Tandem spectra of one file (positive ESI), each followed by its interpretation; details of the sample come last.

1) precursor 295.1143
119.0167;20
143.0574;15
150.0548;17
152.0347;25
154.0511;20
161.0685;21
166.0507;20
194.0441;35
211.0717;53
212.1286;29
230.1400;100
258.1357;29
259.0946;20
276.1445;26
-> Ion C10H19N2O8+, likely [M+H]+ of C10H18N2O8; structure open. This scan alone may not settle the call. RT = 0.3 min.
Ranked candidates for C10H18N2O8 [M+H]+: NC(=O)CC(NC(C=O)C(O)C(O)C(O)CO)C(=O)O (in silico) 0.13; Fructose-asparagine, NC(=O)CC(NCC(=O)C(O)C(O)C(O)CO)C(=O)O 0.10; NC(=O)CC(NCC1(O)OCC(O)C(O)C1O)C(=O)O 0.04; something else 0.73
Peaks: m/z 259.0946 C10H15N2O6+ (loss of 2 H2O); m/z 211.0717 C9H11N2O4+ (loss of CH8O4); m/z 166.0507 C8H8NO3+; m/z 154.0511 C7H8NO3+; m/z 152.0347 C7H6NO3+; m/z 150.0548 C8H8NO2+

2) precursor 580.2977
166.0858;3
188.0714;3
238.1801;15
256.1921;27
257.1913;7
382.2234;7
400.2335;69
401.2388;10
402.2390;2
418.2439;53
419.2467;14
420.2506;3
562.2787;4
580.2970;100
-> Ion formula probably C26H46NO13+. RT = 1.0 min.
Peaks: m/z 580.2970 precursor; m/z 418.2439 C20H36NO8+; m/z 400.2335 C20H34NO7+; m/z 382.2234 C20H32NO6+; m/z 257.1913 C18H25O+; m/z 256.1921 C14H26NO3+; m/z 238.1801 C14H24NO2+

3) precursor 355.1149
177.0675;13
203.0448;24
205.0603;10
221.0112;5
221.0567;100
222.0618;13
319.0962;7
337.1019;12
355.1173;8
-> Ion C15H19N2O8+, likely [M+H]+ of C15H18N2O8; structure open. Likely class: Diazanaphthalenes. RT = 1.2 min.
Peaks: m/z 355.1173 precursor; m/z 221.0567 C10H9N2O4+; m/z 203.0448 C10H7N2O3+; m/z 177.0675 C9H9N2O2+

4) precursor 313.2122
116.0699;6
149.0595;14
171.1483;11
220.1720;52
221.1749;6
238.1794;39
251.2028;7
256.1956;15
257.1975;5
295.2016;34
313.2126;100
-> Neutral losses: H2O to 295.2016, C2H5NO2 to 238.1794. RT = 1.2 min

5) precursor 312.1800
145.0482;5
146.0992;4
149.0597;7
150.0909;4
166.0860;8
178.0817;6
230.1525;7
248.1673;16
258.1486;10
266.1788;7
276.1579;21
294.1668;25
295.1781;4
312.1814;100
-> Neutral losses: 2 H2O to 276.1579, 3 H2O to 258.1486. RT = 1.6 min

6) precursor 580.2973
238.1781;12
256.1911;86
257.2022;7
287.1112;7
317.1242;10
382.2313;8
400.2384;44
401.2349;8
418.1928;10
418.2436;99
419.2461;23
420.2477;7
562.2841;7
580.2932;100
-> Neutral losses: C6H10O5 to 418.2436, C12H20O10 to 256.1911. RT = 1.7 min

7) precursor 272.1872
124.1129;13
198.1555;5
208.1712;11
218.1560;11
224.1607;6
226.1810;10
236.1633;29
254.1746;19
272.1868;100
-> Ion C14H26NO4+, likely [M+H]+ of C14H25NO4; structure open. RT = 2.1 min.
Peaks: m/z 272.1868 precursor; m/z 254.1746 C14H24NO3+ (loss of H2O); m/z 226.1810 C13H24NO2+ (loss of CH2O2); m/z 218.1560 C14H20NO+ (loss of 3 H2O); m/z 208.1712 C13H22NO+ (loss of CH2O2 + H2O); m/z 124.1129 C8H14N+

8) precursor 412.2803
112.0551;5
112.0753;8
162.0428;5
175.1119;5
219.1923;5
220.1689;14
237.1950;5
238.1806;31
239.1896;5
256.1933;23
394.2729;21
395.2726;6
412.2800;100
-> Ion formula probably C21H38N3O5+. RT = 2.5 min.
Peaks: m/z 412.2800 precursor; m/z 394.2729 C21H36N3O4+ (loss of H2O); m/z 256.1933 C14H26NO3+; m/z 238.1806 C14H24NO2+; m/z 175.1119 C12H15O+; m/z 162.0428 C8H6N2O2+•; m/z 112.0753 C6H10NO+

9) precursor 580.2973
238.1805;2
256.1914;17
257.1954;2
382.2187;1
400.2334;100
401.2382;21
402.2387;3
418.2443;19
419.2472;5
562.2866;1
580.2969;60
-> Ion formula probably C26H46NO13+. RT = 2.9 min.
Peaks: m/z 580.2969 precursor; m/z 418.2443 C20H36NO8+; m/z 400.2334 C20H34NO7+; m/z 256.1914 C14H26NO3+

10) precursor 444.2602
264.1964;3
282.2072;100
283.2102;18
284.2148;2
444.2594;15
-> Ion formula probably C22H38NO8+. RT = 3.1 min.
Peaks: m/z 444.2594 precursor; m/z 282.2072 C16H28NO3+

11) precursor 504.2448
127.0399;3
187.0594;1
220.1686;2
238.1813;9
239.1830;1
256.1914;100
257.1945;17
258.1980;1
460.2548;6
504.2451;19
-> Ranked ion formulas (unconfirmed): C27H38NO6S+ (100% of fragment height). RT = 3.2 min

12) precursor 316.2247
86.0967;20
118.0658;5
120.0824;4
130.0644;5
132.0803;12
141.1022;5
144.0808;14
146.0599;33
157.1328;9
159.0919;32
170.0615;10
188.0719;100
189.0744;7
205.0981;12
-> Ion formula probably C15H30N3O4+. Some main peaks are unassigned, so the spectrum may be mixed. RT = 3.6 min

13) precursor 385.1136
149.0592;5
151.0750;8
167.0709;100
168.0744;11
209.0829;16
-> Ion formula probably C17H21O10+. Likely class: Organooxygen compounds. RT = 3.8 min.
Peaks: m/z 209.0829 C11H13O4+; m/z 167.0709 C9H11O3+

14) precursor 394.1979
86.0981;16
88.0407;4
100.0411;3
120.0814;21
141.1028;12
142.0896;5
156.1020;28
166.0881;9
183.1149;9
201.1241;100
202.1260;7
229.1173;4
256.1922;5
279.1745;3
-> Tentatively Asp-Ile-Phe, CCC(C)C(NC(=O)C(N)CC(=O)O)C(=O)NC(Cc1ccccc1)C(=O)O or a related isomer (C19H27N3O6, [M+H]+). Likely class: Polypeptides. RT = 3.9 min.
Ranked candidates for C19H27N3O6 [M+H]+: Asp-Ile-Phe, CCC(C)C(NC(=O)C(N)CC(=O)O)C(=O)NC(Cc1ccccc1)C(=O)O 0.52; Asp-Leu-Phe, CC(C)CC(NC(=O)C(N)CC(=O)O)C(=O)NC(Cc1ccccc1)C(=O)O 0.07; something else 0.41
Peaks: m/z 201.1241 C9H17N2O3+; m/z 156.1020 C8H14NO2+; m/z 141.1028 C7H13N2O+; m/z 120.0814 C8H10N+; m/z 88.0407 C3H6NO2+

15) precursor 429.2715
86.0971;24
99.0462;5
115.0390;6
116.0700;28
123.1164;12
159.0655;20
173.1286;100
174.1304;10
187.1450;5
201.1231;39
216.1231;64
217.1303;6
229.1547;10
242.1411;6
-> Ion C20H37N4O6+, likely [M+H]+ of C20H36N4O6; structure open. RT = 3.9 min.
Peaks: m/z 242.1411 C12H20NO4+; m/z 229.1547 C11H21N2O3+; m/z 217.1303 C8H17N4O3+; m/z 216.1231 C10H18NO4+; m/z 201.1231 C9H17N2O3+; m/z 187.1450 C9H19N2O2+; m/z 173.1286 C8H17N2O2+; m/z 159.0655 C7H11O4+; m/z 123.1164 C9H15+; m/z 115.0390 C5H7O3+; m/z 86.0971 C5H12N+

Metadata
Source given for the study: food metagenome
Instrument: maXis
Preparation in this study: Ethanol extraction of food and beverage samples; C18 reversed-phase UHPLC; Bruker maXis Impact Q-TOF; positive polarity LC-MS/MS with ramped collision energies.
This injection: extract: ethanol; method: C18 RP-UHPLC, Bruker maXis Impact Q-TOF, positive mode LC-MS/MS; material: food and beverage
Title: Global Foodomics dataset 3500
Accession: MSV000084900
